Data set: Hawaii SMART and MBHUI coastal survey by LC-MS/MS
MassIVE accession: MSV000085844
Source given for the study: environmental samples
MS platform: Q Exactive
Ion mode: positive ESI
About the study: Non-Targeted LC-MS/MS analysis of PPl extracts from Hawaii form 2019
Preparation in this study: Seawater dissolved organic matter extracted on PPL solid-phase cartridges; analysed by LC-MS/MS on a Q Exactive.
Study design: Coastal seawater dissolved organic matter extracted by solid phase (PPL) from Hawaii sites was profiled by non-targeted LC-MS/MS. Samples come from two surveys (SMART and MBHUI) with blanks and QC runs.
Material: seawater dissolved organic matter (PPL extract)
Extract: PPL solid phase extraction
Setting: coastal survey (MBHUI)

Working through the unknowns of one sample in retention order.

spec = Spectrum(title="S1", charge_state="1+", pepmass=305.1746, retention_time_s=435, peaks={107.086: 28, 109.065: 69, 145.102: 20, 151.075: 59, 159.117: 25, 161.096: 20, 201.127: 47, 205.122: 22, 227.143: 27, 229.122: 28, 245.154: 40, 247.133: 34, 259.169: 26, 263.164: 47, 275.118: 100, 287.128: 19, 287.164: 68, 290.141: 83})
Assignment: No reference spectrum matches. No formula scored well. Neutral losses: C2H2O to 263.164, CH2O2 to 259.169, C2H4O2 to 245.154, C6H10O4 to 159.117. Small ions: 159.117 C12H15+, 145.102 C11H13+, 109.065 C7H9O+, 107.086 C8H11+.

spec = Spectrum(title="S2", pepmass=239.1640, retention_time_s=435, peaks={91.055: 3, 93.070: 3, 95.050: (18, "C6H7O+ (C8H16O2 lost)"), 105.034: (100, "C7H5O+ (C7H18O2 lost)"), 105.070: 2, 107.086: 2, 109.102: 3, 113.060: (16, "C6H9O2+ (C8H14O lost)"), 119.086: (4, "C9H11+ (C5H12O3 lost)"), 121.102: 6, 133.101: 2, 145.101: 3, 161.132: 2, 163.075: 78, 185.133: 3, 203.143: 2, 221.153: 3, 239.163: (5, "C14H23O3+ (precursor)")})
Assignment: Ion C14H23O3+, likely [M+H]+ of C14H22O3; structure open. (p = 0.85)

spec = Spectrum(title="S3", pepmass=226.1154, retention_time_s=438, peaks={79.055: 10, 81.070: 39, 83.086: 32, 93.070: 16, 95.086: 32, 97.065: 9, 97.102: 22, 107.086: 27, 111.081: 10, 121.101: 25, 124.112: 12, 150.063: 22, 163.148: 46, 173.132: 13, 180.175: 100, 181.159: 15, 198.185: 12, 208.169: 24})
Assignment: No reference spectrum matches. No formula scored well. Small ions: 97.065 C6H9O+.

spec = Spectrum(title="S4", charge_state="1+", pepmass=362.1809, retention_time_s=446, peaks={83.050: (5, "C5H7O+"), 87.045: (4, "C4H7O2+"), 91.055: 3, 101.060: 2, 111.044: (8, "C6H7O2+"), 111.081: 2, 119.086: 3, 121.101: 2, 127.075: 3, 155.070: (55, "C8H11O3+"), 161.098: 2, 173.081: (40, "C8H13O4+ (C8H15NO4 lost)"), 179.106: (4, "C11H15O2+ (C5H13NO6 lost)"), 199.097: 2, 217.107: (25, "C10H17O5+ (C6H11NO3 lost)"), 318.125: 2, 327.158: 2, 345.154: (100, "C16H25O8+ (NH3 lost)")})
Assignment: Tentatively 1,4,11,14-tetraoxacycloicosane-5,10,15,20-tetrone, O=C1CCCCC(=O)OCCOC(=O)CCCCC(=O)OCCO1 (C16H24O8, [M+NH4]+). (p = 0.53).
Candidates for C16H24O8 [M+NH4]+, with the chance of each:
  53% 1,4,11,14-tetraoxacycloicosane-5,10,15,20-tetrone, O=C1CCCCC(=O)OCCOC(=O)CCCCC(=O)OCCO1
  3% 1,6,11,16-tetraoxacycloicosane-2,5,12,15-tetrone, O=C1CCC(=O)OCCCCOC(=O)CCC(=O)OCCCCO1
  44% none of these

spec = Spectrum(title="S5", charge_state="1+", pepmass=284.1856, retention_time_s=449, peaks={81.071: (12, "C6H9+"), 95.050: (27, "C6H7O+ (C9H19NO3 lost)"), 95.086: (15, "C7H11+ (C8H15NO4 lost)"), 97.065: (20, "C6H9O+ (C9H17NO3 lost)"), 99.044: (12, "C5H7O2+ (C10H19NO2 lost)"), 105.034: (26, "C7H5O+ (C8H21NO3 lost)"), 107.086: (12, "C8H11+ (C7H15NO4 lost)"), 113.060: (16, "C6H9O2+ (C9H17NO2 lost)"), 121.102: 18, 145.101: (15, "C11H13+ (C4H13NO4 lost)"), 155.108: (15, "C9H15O2+ (C6H11NO2 lost)"), 163.076: 100, 203.143: (21, "C14H19O+ (CH7NO3 lost)"), 221.154: (16, "C14H21O2+ (CH5NO2 lost)"), 231.138: (16, "C15H19O2+ (2 H2O + NH3 lost)"), 249.149: (26, "C15H21O3+ (H2O + NH3 lost)"), 266.182: 34, 267.159: 20})
Assignment: Ion C15H26NO4+, likely [M+NH4]+ of C15H22O4; structure open. (p = 0.94)

spec = Spectrum(title="S6", charge_state="1+", pepmass=199.1328, retention_time_s=451, peaks={79.055: (5, "C6H7+ (C5H12O3 lost)"), 81.070: (10, "C6H9+ (C5H10O3 lost)"), 83.086: (10, "C6H11+ (C5H8O3 lost)"), 91.055: (4, "C7H7+ (C4H12O3 lost)"), 93.070: (12, "C7H9+ (C4H10O3 lost)"), 95.050: (4, "C6H7O+ (C5H12O2 lost)"), 95.086: (6, "C7H11+ (C4H8O3 lost)"), 100.076: 16, 107.086: (9, "C8H11+ (C3H8O3 lost)"), 109.102: (38, "C8H13+ (C3H6O3 lost)"), 111.081: (6, "C7H11O+ (C4H8O2 lost)"), 119.086: (5, "C9H11+ (C2H8O3 lost)"), 121.065: (5, "C8H9O+ (C3H10O2 lost)"), 121.102: 7, 139.076: (7, "C8H11O2+ (C3H8O lost)"), 143.085: 5, 157.101: 7, 199.133: (100, "C11H19O3+ (precursor)")})
Assignment: Ion C11H19O3+, likely [M+H]+ of C11H18O3; structure open. (p = 0.86)

spec = Spectrum(title="S7", charge_state="1+", pepmass=214.1201, retention_time_s=458, peaks={81.070: (13, "C6H9+ (C6H8NNaO lost)"), 83.086: (4, "C6H11+ (C6H6NNaO lost)"), 85.065: (3, "C5H9O+ (C7H8NNa lost)"), 93.070: (2, "C7H9+ (C5H8NNaO lost)"), 95.086: (19, "C7H11+ (C5H6NNaO lost)"), 97.065: (2, "C6H9O+ (C6H8NNa lost)"), 100.113: (2, "C6H14N+ (C6H3NaO lost)"), 105.070: (2, "C8H9+ (C4H8NNaO lost)"), 109.102: (4, "C8H13+ (C4H4NNaO lost)"), 119.085: (4, "C9H11+ (C3H6NNaO lost)"), 133.101: (3, "C10H13+ (C2H4NNaO lost)"), 137.133: (2, "C10H17+ (C2NNaO lost)"), 154.086: 2, 161.133: (10, "C12H17+ (NNaO lost)"), 172.076: 2, 179.143: 3, 197.153: 2, 214.120: (100, "C12H17NNaO+ (precursor)")})
Assignment: Tentatively DEET, CCN(CC)C(=O)c1cccc(C)c1 (C12H17NO, [M+Na]+). This ion alone may not settle the call. (p = 0.66)

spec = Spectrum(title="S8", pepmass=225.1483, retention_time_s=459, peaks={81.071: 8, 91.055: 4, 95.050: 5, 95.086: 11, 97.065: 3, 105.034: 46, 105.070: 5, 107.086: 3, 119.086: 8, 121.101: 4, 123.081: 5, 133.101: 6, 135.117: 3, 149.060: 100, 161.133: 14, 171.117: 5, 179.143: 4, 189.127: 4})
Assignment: Ion C13H21O3+, likely [M+H]+ of C13H20O3; structure open. Some main peaks are unassigned, so the spectrum may be mixed.

spec = Spectrum(title="S9", pepmass=243.1585, retention_time_s=459, peaks={81.070: (30, "C6H9+ (C7H14O4 lost)"), 91.055: (17, "C7H7+ (C6H16O4 lost)"), 95.086: (44, "C7H11+ (C6H12O4 lost)"), 97.065: (14, "C6H9O+ (C7H14O3 lost)"), 105.070: (20, "C8H9+ (C5H14O4 lost)"), 119.086: (28, "C9H11+ (C4H12O4 lost)"), 121.102: 16, 123.081: (25, "C8H11O+ (C5H12O3 lost)"), 133.101: (24, "C10H13+ (C3H10O4 lost)"), 137.133: (16, "C10H17+ (C3H6O4 lost)"), 147.117: (16, "C11H15+ (C2H8O4 lost)"), 161.133: (100, "C12H17+ (CH6O4 lost)"), 171.117: (22, "C13H15+ (H8O4 lost)"), 179.143: (48, "C12H19O+ (CH2O2 + H2O lost)"), 189.128: (33, "C13H17O+ (3 H2O lost)"), 207.138: (15, "C13H19O2+ (2 H2O lost)"), 225.149: (14, "C13H21O3+ (H2O lost)"), 243.160: (86, "C13H23O4+ (precursor)")})
Assignment: A weak lead: FA 13:2;O2, C13H22O4, [M+H]+. (p = 0.51)

spec = Spectrum(title="S10", pepmass=225.1119, retention_time_s=460, peaks={81.071: (13, "C6H9+ (C6H8O4 lost)"), 91.055: (5, "C7H7+ (C5H10O4 lost)"), 93.070: (6, "C7H9+ (C5H8O4 lost)"), 95.050: (5, "C6H7O+ (C6H10O3 lost)"), 95.086: (17, "C7H11+ (C5H6O4 lost)"), 105.034: (46, "C7H5O+ (C5H12O3 lost)"), 105.070: (7, "C8H9+ (C4H8O4 lost)"), 119.086: (12, "C9H11+ (C3H6O4 lost)"), 121.101: 8, 123.081: (8, "C8H11O+ (C4H6O3 lost)"), 133.101: (9, "C10H13+ (C2H4O4 lost)"), 137.133: (6, "C10H17+ (C2O4 lost)"), 147.117: (5, "C11H15+ (CH2O4 lost)"), 149.060: (100, "C9H9O2+ (C3H8O2 lost)"), 161.133: 22, 171.117: 7, 179.143: 6, 189.127: 8})
Assignment: Composition C12H17O4+; not identified further. This scan alone may not settle the call. (p = 0.98)

spec = Spectrum(title="S11", pepmass=500.3787, retention_time_s=462, peaks={99.081: (6, "C6H11O+"), 115.076: (16, "C6H11O2+"), 117.091: (100, "C6H13O2+"), 121.102: 5, 126.022: 28, 147.117: (5, "C11H15+"), 161.133: (6, "C12H17+"), 175.133: (39, "C9H19O3+"), 175.148: (6, "C13H19+"), 201.164: (13, "C15H21+"), 202.063: 8, 203.066: 5, 208.064: 12, 215.179: (13, "C16H23+"), 233.175: (17, "C12H25O4+"), 321.257: 7, 339.269: 15, 464.283: 60})
Assignment: Likely PPG (8), CC(O)COC(C)COC(C)COC(C)COC(C)COC(C)COC(C)COC(C)CO or a close isomer (C24H50O9, [M+NH4]+). (p = 0.81).
Candidates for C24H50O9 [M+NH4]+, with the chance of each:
  21% PPG (8), CC(O)COC(C)COC(C)COC(C)COC(C)COC(C)COC(C)COC(C)CO
  79% none of these

spec = Spectrum(title="S12", pepmass=265.1410, retention_time_s=463, peaks={81.070: (5, "C6H9+ (C7H13NaO4 lost)"), 95.086: (6, "C7H11+ (C6H11NaO4 lost)"), 105.070: (5, "C8H9+ (C5H13NaO4 lost)"), 107.086: (5, "C8H11+ (C5H11NaO4 lost)"), 119.049: (6, "C8H7O+ (C5H15NaO3 lost)"), 119.086: (5, "C9H11+ (C4H11NaO4 lost)"), 121.101: 6, 131.086: (5, "C10H11+ (C3H11NaO4 lost)"), 145.101: (6, "C11H13+ (C2H9NaO4 lost)"), 159.117: (9, "C12H15+ (CH7NaO4 lost)"), 187.112: (6, "C13H15O+ (H7NaO3 lost)"), 192.138: 20, 205.123: (9, "C13H17O2+ (H5NaO2 lost)"), 205.159: 7, 219.138: 5, 247.133: 17, 247.168: 9, 265.142: (100, "C13H22NaO4+ (precursor)")})
Assignment: Composition C13H22NaO4+; not identified further. This ion alone may not settle the call. (p = 0.97)

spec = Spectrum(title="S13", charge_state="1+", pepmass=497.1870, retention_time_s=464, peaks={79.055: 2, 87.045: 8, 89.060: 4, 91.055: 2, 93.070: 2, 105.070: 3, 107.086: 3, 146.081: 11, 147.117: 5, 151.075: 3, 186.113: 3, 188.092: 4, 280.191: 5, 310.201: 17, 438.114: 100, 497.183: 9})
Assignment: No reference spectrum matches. Ranked ion formulas (unconfirmed): C23H34N2O6PS+ (score 0.12, explains 96%). Small ions: 146.081 C6H12NO3+, 87.045 C4H7O2+.

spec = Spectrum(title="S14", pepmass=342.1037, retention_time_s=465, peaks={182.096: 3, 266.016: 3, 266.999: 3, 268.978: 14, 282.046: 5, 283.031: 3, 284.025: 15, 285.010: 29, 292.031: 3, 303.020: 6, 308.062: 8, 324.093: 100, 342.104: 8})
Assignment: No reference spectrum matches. Ranked ion formulas (unconfirmed): C15H21ClN3O2S+ (score 0.44, explains 55%). Neutral losses: H2O to 324.093.

spec = Spectrum(title="S15", pepmass=292.2112, retention_time_s=466, peaks={79.055: (8, "C6H7+"), 81.070: (34, "C6H9+"), 95.086: (11, "C7H11+ (C7H19NO5 lost)"), 103.076: (4, "C5H11O2+ (C9H19NO3 lost)"), 107.086: (18, "C8H11+ (C6H19NO5 lost)"), 109.065: (14, "C7H9O+ (C7H21NO4 lost)"), 109.101: (12, "C8H13+ (C6H17NO5 lost)"), 124.112: 2, 126.091: 2, 135.080: 4, 152.107: 4, 153.091: (5, "C9H13O2+ (C5H17NO3 lost)"), 155.107: 3, 173.117: 2, 184.133: 10, 199.133: (100, "C11H19O3+ (C3H11NO2 lost)")})
Assignment: Ion formula probably C14H30NO5+. (p = 0.69)

spec = Spectrum(title="S16", charge_state="1+", pepmass=521.1656, retention_time_s=466, peaks={109.065: (11, "C7H9O+"), 135.044: (37, "C8H7O2+"), 138.091: (20, "C8H12NO+"), 153.055: (6, "C8H9O3+"), 164.071: (20, "C9H10NO2+"), 166.086: (21, "C9H12NO2+"), 220.097: (8, "C12H14NO3+"), 248.091: (49, "C13H14NO4+"), 270.075: 6, 286.092: 6, 290.139: (9, "C16H20NO4+"), 301.116: (21, "C14H18N2NaO4+"), 348.097: 23, 409.173: 10, 425.168: 16, 461.146: (17, "C21H27ClN2NaO6+ (C2H4O2 lost)"), 485.190: (27, "C23H30N2NaO8+ (HCl lost)"), 521.166: (100, "C23H31ClN2NaO8+ (precursor)")})
Assignment: Ion C23H31ClN2NaO8+, likely [M+Na]+ of C23H31ClN2O8; structure open. (p = 0.82)

spec = Spectrum(title="S17", pepmass=297.1671, retention_time_s=469, peaks={81.070: (8, "C6H9+"), 95.049: (4, "C6H7O+"), 95.086: (14, "C7H11+"), 105.070: (5, "C8H9+ (C6H17NaO5 lost)"), 107.086: (5, "C8H11+ (C6H15NaO5 lost)"), 109.065: (6, "C7H9O+ (C7H17NaO4 lost)"), 119.049: (6, "C8H7O+ (C6H19NaO4 lost)"), 119.086: (5, "C9H11+ (C5H15NaO5 lost)"), 121.101: 5, 123.080: (4, "C8H11O+ (C6H15NaO4 lost)"), 131.085: (5, "C10H11+ (C4H15NaO5 lost)"), 133.101: (6, "C10H13+ (C4H13NaO5 lost)"), 145.101: (6, "C11H13+ (C3H13NaO5 lost)"), 159.117: (4, "C12H15+ (C2H11NaO5 lost)"), 237.110: (6, "C11H18NaO4+ (C3H8O lost)"), 261.149: 5, 274.068: 14, 297.167: (100, "C14H26NaO5+ (precursor)")})
Assignment: Ion C14H26NaO5+, likely [M+Na]+ of C14H26O5; structure open. This ion alone may not settle the call. (p = 0.88)

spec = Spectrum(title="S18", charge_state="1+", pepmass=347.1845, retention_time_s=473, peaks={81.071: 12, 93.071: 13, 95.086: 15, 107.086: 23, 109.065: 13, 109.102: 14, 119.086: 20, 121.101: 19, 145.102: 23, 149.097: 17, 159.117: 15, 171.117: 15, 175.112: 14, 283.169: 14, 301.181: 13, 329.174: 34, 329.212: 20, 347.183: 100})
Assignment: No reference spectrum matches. No formula scored well. Neutral losses: H2O to 329.174, CH2O2 to 301.181, CH2O2 + H2O to 283.169. Small ions: 171.117 C13H15+, 159.117 C12H15+, 149.097 C10H13O+, 145.102 C11H13+, 119.086 C9H11+, 109.102 C8H13+, 109.065 C7H9O+, 107.086 C8H11+, 95.086 C7H11+, 93.071 C7H9+, 81.071 C6H9+.

spec = Spectrum(title="S19", charge_state="1+", pepmass=450.2697, retention_time_s=474, peaks={83.086: (5, "C6H11+"), 93.071: 4, 97.102: (34, "C7H13+"), 98.061: 4, 107.086: (11, "C8H11+"), 109.102: (5, "C8H13+"), 125.096: (50, "C8H13O+"), 135.081: (7, "C9H11O+"), 143.107: (4, "C8H15O2+"), 144.066: 12, 153.092: (5, "C9H13O2+"), 171.102: (19, "C9H15O3+"), 173.133: 4, 189.112: (44, "C9H17O4+"), 227.128: (100, "C12H19O4+"), 245.138: (59, "C12H21O5+"), 397.224: (24, "C21H33O7+ (2 H2O + NH3 lost)"), 415.233: (62, "C21H35O8+ (H2O + NH3 lost)")})
Assignment: Ion formula probably C21H40NO9+.

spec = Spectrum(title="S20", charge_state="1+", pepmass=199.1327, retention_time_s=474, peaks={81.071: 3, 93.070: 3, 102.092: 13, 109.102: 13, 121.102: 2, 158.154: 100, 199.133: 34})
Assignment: Composition C11H19O3+; not identified further. This scan alone may not settle the call. Some main peaks are unassigned, so the spectrum may be mixed.

spec = Spectrum(title="S21", charge_state="1+", pepmass=557.2203, retention_time_s=479, peaks={119.086: (4, "C9H11+"), 195.063: (30, "C8H12NaO4+"), 213.074: (15, "C8H14NaO5+"), 281.100: (58, "C12H18NaO6+"), 289.123: (3, "C20H17O2+"), 299.110: 25, 367.136: (30, "C16H24NaO8+ (C8H14O5 lost)"), 385.146: 17, 448.549: 4, 453.172: 12, 471.183: 8, 557.219: (100, "C24H38NaO13+ (precursor)")})
Assignment: [M+Na]+ of C24H38O13, probably CC(O)CC(=O)OC(C)CC(=O)OC(C)CC(=O)OC(C)CC(=O)OC(C)CC(=O)OC(C)CC(=O)O. (p = 0.79).
Candidates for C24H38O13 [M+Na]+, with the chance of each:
  79% CC(O)CC(=O)OC(C)CC(=O)OC(C)CC(=O)OC(C)CC(=O)OC(C)CC(=O)OC(C)CC(=O)O
  21% none of these

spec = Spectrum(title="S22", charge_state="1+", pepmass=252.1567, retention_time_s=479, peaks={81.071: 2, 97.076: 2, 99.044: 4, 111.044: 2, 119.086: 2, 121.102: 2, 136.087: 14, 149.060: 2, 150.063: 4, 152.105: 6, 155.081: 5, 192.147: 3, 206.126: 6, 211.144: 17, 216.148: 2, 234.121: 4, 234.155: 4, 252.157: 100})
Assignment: Ion formula probably C12H23NNaO3+.

spec = Spectrum(title="S23", charge_state="1+", pepmass=552.2639, retention_time_s=479, peaks={87.045: (51, "C4H7O2+"), 95.086: (5, "C7H11+"), 155.071: (100, "C8H11O3+"), 173.081: (20, "C8H13O4+"), 184.074: 5, 191.092: (15, "C8H15O5+"), 192.140: (5, "C12H18NO+"), 241.108: (12, "C12H17O5+"), 259.117: 35, 261.787: 5, 277.129: (11, "C12H21O7+"), 301.126: 5, 345.153: 12, 363.164: 14, 370.120: 6, 425.801: 6, 460.765: 5})
Assignment: [M+NH4]+ of C24H38O13, probably CC(O)CC(=O)OC(C)CC(=O)OC(C)CC(=O)OC(C)CC(=O)OC(C)CC(=O)OC(C)CC(=O)O. Class: Carboxylic acids and derivatives. (p = 0.75).
Candidates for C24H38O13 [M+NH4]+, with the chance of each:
  75% CC(O)CC(=O)OC(C)CC(=O)OC(C)CC(=O)OC(C)CC(=O)OC(C)CC(=O)OC(C)CC(=O)O
  25% none of these

spec = Spectrum(title="S24", charge_state="1+", pepmass=214.1201, retention_time_s=483, peaks={81.070: (6, "C6H9+ (C6H8NNaO lost)"), 83.086: 4, 92.050: 3, 94.066: (100, "C6H8N+ (C6H9NaO lost)"), 95.069: 76, 95.086: (16, "C7H11+ (C5H6NNaO lost)"), 100.113: (6, "C6H14N+ (C6H3NaO lost)"), 109.102: (6, "C8H13+ (C4H4NNaO lost)"), 130.159: 5, 131.930: 4, 133.101: (5, "C10H13+ (C2H4NNaO lost)"), 149.941: 5, 153.091: 3, 154.085: 4, 161.132: (7, "C12H17+ (NNaO lost)"), 169.123: 3, 179.143: 4, 214.122: (33, "C12H17NNaO+ (precursor)")})
Assignment: Ion formula probably C12H17NNaO+. (p = 0.53).
Candidates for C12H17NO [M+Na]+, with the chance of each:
  11% N-phenylhexanamide, CCCCCC(=O)Nc1ccccc1
  89% none of these

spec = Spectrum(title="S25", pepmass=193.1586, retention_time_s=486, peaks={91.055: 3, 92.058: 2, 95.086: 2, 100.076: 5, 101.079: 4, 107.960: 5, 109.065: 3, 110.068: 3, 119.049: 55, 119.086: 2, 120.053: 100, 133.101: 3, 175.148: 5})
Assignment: Composition C13H21O+; not identified further. This ion alone may not settle the call. Some main peaks are unassigned, so the spectrum may be mixed.
